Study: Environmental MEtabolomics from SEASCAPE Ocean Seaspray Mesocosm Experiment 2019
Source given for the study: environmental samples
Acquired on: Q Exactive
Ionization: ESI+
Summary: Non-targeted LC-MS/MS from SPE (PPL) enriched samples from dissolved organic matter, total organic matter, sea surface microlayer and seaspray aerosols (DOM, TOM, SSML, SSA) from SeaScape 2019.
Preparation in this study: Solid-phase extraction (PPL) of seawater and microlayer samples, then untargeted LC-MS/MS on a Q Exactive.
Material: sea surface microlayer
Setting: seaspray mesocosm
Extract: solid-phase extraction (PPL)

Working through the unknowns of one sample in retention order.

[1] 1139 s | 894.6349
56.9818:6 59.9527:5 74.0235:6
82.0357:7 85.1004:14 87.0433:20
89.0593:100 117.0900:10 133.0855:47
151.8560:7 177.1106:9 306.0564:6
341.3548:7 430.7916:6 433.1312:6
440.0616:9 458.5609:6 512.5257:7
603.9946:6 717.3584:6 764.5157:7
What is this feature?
Small ions: 133.0855 C6H13O3+, 89.0593 C4H9O2+, 87.0433 C4H7O2+, 74.0235 C2H4NO2+.

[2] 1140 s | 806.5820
85.1009:18(C6H13+) 87.0436:13(C4H7O2+) 89.0594:100(C4H9O2+)
90.0626:5 107.0694:6(C4H11O3+) 117.0901:8(C6H13O2+)
133.0858:49(C6H13O3+) 134.0886:5 177.1110:10(C8H17O4+)
Which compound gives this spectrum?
Tentatively CCCCCCCCCCCOCCOCCOCCOCCOCCOCCOCCOCCOCCOCCOCCOCCOCCOCCO or a related isomer (C39H80O15, [M+NH4]+). Confidence 0.50.
Structure candidates for C39H80O15 [M+NH4]+, most likely first: 0.50 CCCCCCCCCCCOCCOCCOCCOCCOCCOCCOCCOCCOCCOCCOCCOCCOCCOCCO | 0.50 not listed

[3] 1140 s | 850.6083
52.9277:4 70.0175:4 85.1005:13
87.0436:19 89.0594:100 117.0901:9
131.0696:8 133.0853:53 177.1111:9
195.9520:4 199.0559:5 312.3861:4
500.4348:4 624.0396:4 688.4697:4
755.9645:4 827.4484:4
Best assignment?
Small ions: 133.0853 C6H13O3+, 131.0696 C6H11O3+, 89.0594 C4H9O2+, 87.0436 C4H7O2+, 85.1005 C6H13+.

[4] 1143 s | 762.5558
57.0695:12(C4H9+) 71.0852:21(C5H11+) 73.0645:9(C4H9O+)
85.1008:21(C6H13+) 87.0435:15(C4H7O2+) 89.0593:100(C4H9O2+)
107.0698:6(C4H11O3+) 117.0907:8(C6H13O2+) 133.0856:44(C6H13O3+)
177.1115:9(C8H17O4+)
Identity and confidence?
Likely formula C37H76O14 ([M+NH4]+, ion C37H80NO14+). Confidence 0.84.
Structure candidates for C37H76O14 [M+NH4]+, most likely first: 0.48 CCCCCCCCCCCOCCOCCOCCOCCOCCOCCOCCOCCOCCOCCOCCOCCOCCO | 0.52 not listed

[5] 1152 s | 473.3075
415.3022:15(C21H44NaO6+ loss of C2H2O2) 416.3052:3 473.3068:100(C23H46NaO8+ precursor)
Annotation?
Ion formula probably C23H46NaO8+. Confidence 0.76.

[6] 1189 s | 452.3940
57.0697:13(C4H9+) 71.0854:18(C5H11+) 77.0979:5
85.1008:16(C6H13+) 89.0594:100 107.0699:7(C4H11O3+)
133.0855:72 157.1003:5(C12H13+) 177.1120:10
195.1216:10(C8H19O5+) 203.1937:5 205.0514:9
218.1945:5 226.9789:7 239.1504:10
241.2184:6 242.1908:5 246.0901:6
391.0604:6 423.8500:7
Best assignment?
Tentatively CCCCCCCCCCCCCCOCCOCCOCCOCCOCCO or a related isomer (C24H50O6, [M+NH4]+). Confidence 0.64.
Structure candidates for C24H50O6 [M+NH4]+, most likely first: 0.64 CCCCCCCCCCCCCCOCCOCCOCCOCCOCCO | 0.36 not listed

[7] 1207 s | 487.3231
142.9382:2 367.2798:2(C20H40NaO4+ loss of C4H8O4) 407.2745:1
487.3224:100(C24H48NaO8+ precursor)
Annotation?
Ion formula probably C24H48NaO8+. Confidence 0.52.

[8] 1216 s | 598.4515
89.0595:17(C4H9O2+) 133.0855:11(C6H13O3+) 255.2319:100(C16H31O2+)
What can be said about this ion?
[M+NH4]+ of C30H60O10; probably CCCCCCCCCCCCCC(=O)OCCOCCOCCOCCOCCOCCOCCOCCO or a near isomer. Class: Fatty Acyls. Confidence 0.74.
Structure candidates for C30H60O10 [M+NH4]+, most likely first: 0.74 CCCCCCCCCCCCCC(=O)OCCOCCOCCOCCOCCOCCOCCOCCO | 0.26 not listed
